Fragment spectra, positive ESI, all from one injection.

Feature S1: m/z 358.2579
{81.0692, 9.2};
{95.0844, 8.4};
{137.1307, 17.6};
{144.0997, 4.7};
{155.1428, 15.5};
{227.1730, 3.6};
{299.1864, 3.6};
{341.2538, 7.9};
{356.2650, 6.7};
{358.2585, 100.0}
Best ion formula, uncertain: C19H36NO5+. A better scan would help confirm this. Elutes at 270 s.

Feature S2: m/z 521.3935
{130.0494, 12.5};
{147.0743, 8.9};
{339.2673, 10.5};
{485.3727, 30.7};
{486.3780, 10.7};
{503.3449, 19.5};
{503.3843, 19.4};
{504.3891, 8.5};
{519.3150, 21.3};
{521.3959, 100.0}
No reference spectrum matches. Formula: undetermined. By mass alone: 130.0494 C5H8NO3+. Elutes at 277 s.

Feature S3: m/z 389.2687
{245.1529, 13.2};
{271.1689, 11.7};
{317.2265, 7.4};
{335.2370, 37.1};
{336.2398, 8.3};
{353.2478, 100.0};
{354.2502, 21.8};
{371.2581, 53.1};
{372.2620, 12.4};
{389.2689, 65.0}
Composition C24H37O4+; not identified further. May be an in-source fragment. Elutes at 272 s.

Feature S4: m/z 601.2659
{89.0598, 9.8};
{243.1099, 7.0};
{271.1455, 12.3} [C21H19+];
{299.1381, 100.0} [C17H19N2O3+];
{300.1423, 25.4};
{301.1534, 13.1} [C17H21N2O3+];
{303.1315, 10.6} [C16H19N2O4+];
{387.3246, 11.9};
{388.3290, 11.0};
{581.2869, 9.1}
Best ion formula, uncertain: C33H37N4O7+. Likely class: Tetrapyrroles and derivatives. (p = 0.59). Elutes at 283 s.

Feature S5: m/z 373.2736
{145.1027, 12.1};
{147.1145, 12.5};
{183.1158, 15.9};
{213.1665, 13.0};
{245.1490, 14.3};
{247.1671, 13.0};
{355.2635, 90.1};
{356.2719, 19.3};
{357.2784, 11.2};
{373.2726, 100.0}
Composition C24H37O3+; not identified further. Elutes at 288 s.

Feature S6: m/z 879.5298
{335.2367, 17.7};
{353.2490, 49.6} [C21H37O2S+];
{354.2499, 14.2};
{357.2791, 100.0} [C21H41O2S+];
{358.2796, 26.8};
{371.2570, 21.4} [C24H35O3+];
{389.2672, 37.8} [C24H37O4+];
{407.2811, 16.0} [C21H43O5S+];
{781.5604, 19.6} [C48H77O8+ (loss of H2O4S)];
{782.5648, 11.4} [C48H78O8+•]
Best ion formula, uncertain: C48H79O12S+. (p = 0.64). Elutes at 274 s.

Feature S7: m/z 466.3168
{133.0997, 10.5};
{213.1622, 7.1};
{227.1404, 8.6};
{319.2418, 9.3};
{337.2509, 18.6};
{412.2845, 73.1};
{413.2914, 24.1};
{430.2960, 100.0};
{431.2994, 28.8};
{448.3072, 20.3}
[M+H]+ of C26H43NO6, probably glycocholic acid, CC(CCC(=O)NCC(=O)O)C1CCC2C3C(O)CC4CC(O)CCC4(C)C3CC(O)C12C. Elutes at 265 s.

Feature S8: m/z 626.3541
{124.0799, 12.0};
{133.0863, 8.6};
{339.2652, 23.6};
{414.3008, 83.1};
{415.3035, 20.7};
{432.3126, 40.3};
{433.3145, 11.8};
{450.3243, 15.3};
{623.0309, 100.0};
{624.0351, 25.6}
Composition C32H52NO11+; not identified further. A better scan would help confirm this. Elutes at 267 s.

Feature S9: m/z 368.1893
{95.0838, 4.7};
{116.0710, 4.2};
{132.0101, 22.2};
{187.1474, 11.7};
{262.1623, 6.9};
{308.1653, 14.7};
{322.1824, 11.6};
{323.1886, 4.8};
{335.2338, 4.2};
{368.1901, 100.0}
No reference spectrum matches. Candidate ion formulas, none certain: C19H30NO4S+, score 0.39. Neutral losses: CH2O2 to 322.1824. Elutes at 275 s.

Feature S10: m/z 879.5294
{335.2373, 10.4} [C21H35OS+];
{353.2479, 54.5} [C21H37O2S+];
{354.2516, 12.5};
{357.2787, 100.0};
{358.2831, 21.1};
{371.2588, 18.5} [C21H39O3S+];
{389.2688, 34.0};
{390.2708, 9.8};
{407.2804, 13.5} [C21H43O5S+];
{781.5614, 18.3} [C48H77O8+ (loss of H2O4S)]
Best ion formula, uncertain: C48H79O12S+. (p = 0.64). Elutes at 273 s.

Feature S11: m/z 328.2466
{85.0271, 50.9} [C4H5O2+];
{145.1053, 6.4};
{171.0696, 4.7};
{235.1933, 7.0};
{267.1243, 5.9};
{269.1727, 5.3} [C15H25O4+ (loss of C3H9N)];
{275.2004, 8.0} [C18H27O2+ (loss of 2 H2O + NH3)];
{283.1854, 4.5};
{307.3804, 6.1};
{328.2463, 100.0} [C18H34NO4+ (precursor)]
Composition C18H34NO4+; not identified further. A better scan would help confirm this. (p = 0.97). Elutes at 279 s.

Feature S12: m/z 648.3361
{89.0585, 66.7} [C4H9O2+];
{102.0680, 22.7};
{133.0853, 59.4} [C6H13O3+];
{155.0975, 16.7};
{177.1129, 48.0};
{199.1284, 28.1} [C9H20NaO3+];
{221.1339, 17.7};
{472.3035, 100.0};
{473.3060, 15.1};
{648.3354, 67.4} [C32H51NNaO11+ (precursor)]
Ion C32H51NNaO11+, likely [M+Na]+ of C32H51NO11; structure open. Another ion of the same compound would help confirm this. (p = 0.79). Elutes at 269 s.

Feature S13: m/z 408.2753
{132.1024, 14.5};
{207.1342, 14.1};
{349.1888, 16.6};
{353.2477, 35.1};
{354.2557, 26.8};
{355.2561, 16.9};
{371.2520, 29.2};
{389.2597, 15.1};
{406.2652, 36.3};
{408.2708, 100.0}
Best ion formula, uncertain: C23H38NO5+. Much of the strong signal is not assigned to this ion. Elutes at 282 s.

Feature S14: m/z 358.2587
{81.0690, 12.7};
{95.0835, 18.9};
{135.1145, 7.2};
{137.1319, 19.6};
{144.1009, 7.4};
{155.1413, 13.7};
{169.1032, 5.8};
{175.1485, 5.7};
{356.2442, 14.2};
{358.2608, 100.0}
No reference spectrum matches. Formula: undetermined. By mass alone: 137.1319 C10H17+, 81.0690 C6H9+. Elutes at 265 s.

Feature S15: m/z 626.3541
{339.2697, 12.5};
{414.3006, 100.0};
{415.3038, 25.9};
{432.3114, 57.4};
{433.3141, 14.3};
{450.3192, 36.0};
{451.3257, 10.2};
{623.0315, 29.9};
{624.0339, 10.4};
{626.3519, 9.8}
Ion C32H52NO11+, likely [M+H]+ of C32H51NO11; structure open. Elutes at 268 s.

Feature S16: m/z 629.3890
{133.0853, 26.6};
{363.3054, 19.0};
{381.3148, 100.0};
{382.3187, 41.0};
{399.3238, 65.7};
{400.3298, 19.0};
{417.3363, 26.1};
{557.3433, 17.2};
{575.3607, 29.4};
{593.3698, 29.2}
Ion C33H57O11+, likely [M+H]+ of C33H56O11; structure open. Elutes at 275 s.

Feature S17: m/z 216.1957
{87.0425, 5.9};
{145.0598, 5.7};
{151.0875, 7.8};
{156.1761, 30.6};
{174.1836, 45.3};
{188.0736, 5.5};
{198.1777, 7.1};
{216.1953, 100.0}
Composition C12H26NO2+; not identified further. A better scan would help confirm this. Elutes at 281 s.

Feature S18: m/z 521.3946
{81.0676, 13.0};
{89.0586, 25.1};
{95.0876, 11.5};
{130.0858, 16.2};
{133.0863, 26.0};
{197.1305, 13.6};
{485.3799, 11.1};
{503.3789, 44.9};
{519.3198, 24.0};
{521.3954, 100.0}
Best ion formula, uncertain: C30H53N2O5+. A better scan would help confirm this. Elutes at 269 s.

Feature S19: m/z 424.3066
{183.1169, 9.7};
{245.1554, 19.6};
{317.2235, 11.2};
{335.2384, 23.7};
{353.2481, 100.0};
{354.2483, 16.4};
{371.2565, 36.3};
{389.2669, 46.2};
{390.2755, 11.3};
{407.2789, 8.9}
Composition C24H42NO5+; not identified further. Elutes at 274 s.

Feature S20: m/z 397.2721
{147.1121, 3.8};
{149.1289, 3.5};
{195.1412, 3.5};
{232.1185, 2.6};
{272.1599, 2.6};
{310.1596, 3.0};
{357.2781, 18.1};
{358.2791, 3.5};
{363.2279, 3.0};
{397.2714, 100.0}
Best ion formula, uncertain: C24H38NaO3+. A better scan would help confirm this. Elutes at 278 s.

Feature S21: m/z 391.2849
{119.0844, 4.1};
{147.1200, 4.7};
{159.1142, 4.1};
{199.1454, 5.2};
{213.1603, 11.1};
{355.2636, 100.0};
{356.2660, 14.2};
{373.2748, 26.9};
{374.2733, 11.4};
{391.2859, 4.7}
Composition C24H39O4+; not identified further. A better scan would help confirm this. Elutes at 289 s.

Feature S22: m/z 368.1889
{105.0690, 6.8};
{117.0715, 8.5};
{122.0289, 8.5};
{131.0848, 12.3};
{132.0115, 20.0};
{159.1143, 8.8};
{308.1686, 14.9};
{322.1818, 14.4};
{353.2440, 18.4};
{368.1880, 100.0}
Composition C19H30NO4S+; not identified further. A better scan would help confirm this. Elutes at 274 s.

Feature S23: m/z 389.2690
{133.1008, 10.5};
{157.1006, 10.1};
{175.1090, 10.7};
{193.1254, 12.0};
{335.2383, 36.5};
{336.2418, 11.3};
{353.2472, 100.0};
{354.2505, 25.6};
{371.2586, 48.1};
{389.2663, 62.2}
Composition C24H37O4+; not identified further. May be an in-source fragment. Elutes at 270 s.

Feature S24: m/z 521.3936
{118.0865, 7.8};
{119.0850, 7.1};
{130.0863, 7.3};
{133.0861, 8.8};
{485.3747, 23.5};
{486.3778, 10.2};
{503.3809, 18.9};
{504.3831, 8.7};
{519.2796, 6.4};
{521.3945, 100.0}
Composition C30H53N2O5+; not identified further. Elutes at 270 s.

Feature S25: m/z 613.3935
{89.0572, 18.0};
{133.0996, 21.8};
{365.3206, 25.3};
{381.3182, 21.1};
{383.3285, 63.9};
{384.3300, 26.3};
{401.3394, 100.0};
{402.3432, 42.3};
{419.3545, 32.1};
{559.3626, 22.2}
Composition C33H57O10+; not identified further. A better scan would help confirm this. Elutes at 288 s.

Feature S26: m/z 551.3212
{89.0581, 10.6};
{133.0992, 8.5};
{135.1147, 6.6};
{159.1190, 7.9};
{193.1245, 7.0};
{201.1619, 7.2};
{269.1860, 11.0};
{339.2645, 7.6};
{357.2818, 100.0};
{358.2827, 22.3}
Composition C30H47O9+; not identified further. Elutes at 288 s.

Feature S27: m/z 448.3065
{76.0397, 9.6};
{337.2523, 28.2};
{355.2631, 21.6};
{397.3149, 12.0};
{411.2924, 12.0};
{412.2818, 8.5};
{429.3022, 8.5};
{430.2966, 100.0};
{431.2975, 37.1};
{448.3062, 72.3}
Composition C26H42NO5+; not identified further. A better scan would help confirm this. Elutes at 278 s.

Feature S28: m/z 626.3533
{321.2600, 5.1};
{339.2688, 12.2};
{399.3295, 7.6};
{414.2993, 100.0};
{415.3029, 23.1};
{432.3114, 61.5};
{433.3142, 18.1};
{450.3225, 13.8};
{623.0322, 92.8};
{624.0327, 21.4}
Ion C32H52NO11+, likely [M+H]+ of C32H51NO11; structure open. Elutes at 266 s.

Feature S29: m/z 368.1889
{105.0683, 4.4};
{119.0849, 6.4} [C9H11+];
{122.0258, 12.2} [C3H8NO2S+];
{131.0855, 6.1} [C10H11+];
{132.0102, 11.4} [C4H6NO2S+];
{145.1009, 3.9} [C11H13+];
{187.1477, 8.2} [C14H19+];
{308.1639, 9.9};
{322.1822, 7.8} [C18H28NO2S+ (loss of CH2O2)];
{368.1879, 100.0} [C19H30NO4S+ (precursor)]
Best ion formula, uncertain: C19H30NO4S+. (p = 0.83). Elutes at 277 s.

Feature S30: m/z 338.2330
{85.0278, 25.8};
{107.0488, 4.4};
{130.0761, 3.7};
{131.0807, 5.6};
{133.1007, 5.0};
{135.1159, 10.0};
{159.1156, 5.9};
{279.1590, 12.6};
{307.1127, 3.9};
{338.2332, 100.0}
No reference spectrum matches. Candidate ion formulas, none certain: C19H32NO4+, score 0.61. Assuming C19H32NO4+: fragments: 279.1590 C16H23O4+, 159.1156 C12H15+, 135.1159 C10H15+, 133.1007 C10H13+, 107.0488 C7H7O+, 85.0278 C4H5O2+. Neutral losses: C3H9N to 279.1590. Elutes at 266 s.

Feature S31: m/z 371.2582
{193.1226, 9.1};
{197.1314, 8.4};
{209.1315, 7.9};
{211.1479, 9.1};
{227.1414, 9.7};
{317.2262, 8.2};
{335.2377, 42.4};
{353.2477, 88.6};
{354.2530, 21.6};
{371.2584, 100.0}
Composition C24H35O3+; not identified further. A better scan would help confirm this. Elutes at 273 s.

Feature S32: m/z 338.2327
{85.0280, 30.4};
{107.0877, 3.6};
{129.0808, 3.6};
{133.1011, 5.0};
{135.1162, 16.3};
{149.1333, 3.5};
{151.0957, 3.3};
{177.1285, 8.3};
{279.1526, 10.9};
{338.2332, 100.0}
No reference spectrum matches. Formula: undetermined. By mass alone: 135.1162 C10H15+, 133.1011 C10H13+, 85.0280 C4H5O2+. Elutes at 266 s.

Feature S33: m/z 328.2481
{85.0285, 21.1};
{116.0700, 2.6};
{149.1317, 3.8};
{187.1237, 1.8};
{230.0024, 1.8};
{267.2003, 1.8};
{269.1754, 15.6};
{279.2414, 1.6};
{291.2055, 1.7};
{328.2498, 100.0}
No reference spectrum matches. Formula: undetermined. By mass alone: 149.1317 C11H17+, 116.0700 C5H10NO2+, 85.0285 C4H5O2+. Elutes at 280 s.

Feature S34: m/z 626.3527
{201.1626, 7.2} [C15H21+];
{339.2698, 17.6};
{414.3003, 86.1} [C26H40NO3+];
{415.3039, 35.7};
{432.3104, 54.2} [C26H42NO4+];
{433.3119, 21.1};
{450.3188, 15.2} [C26H44NO5+];
{541.0048, 10.0};
{623.0305, 100.0};
{624.0367, 30.4}
Ion C32H52NO11+, likely [M+H]+ of C32H51NO11; structure open. Likely class: Steroids and steroid derivatives. (p = 0.87). Elutes at 265 s.
Possible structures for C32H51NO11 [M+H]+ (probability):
  Glycochenodeoxycholic acid 3-glucuronide, CC(CCC(=O)NCC(=O)O)C1CCC2C3C(O)CC4CC(OC5OC(C(=O)O)C(O)C(O)C5O)CCC4(C)C3CCC12C 30%
  CC(CCC(=O)NCC(=O)O)C1CCC2C3CCC4CC(OC5OC(C(=O)O)C(O)C(O)C5O)CCC4(C)C3CC(O)C12C (in silico) 3%
  not listed 67%

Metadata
Source: Homo sapiens
Acquired on: maXis impact HD
Method: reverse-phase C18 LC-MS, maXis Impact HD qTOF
Extract: 90% ethanol-water
Material: stool (fecal swab)
Study: American Gut Phase 1 - Metabolomics
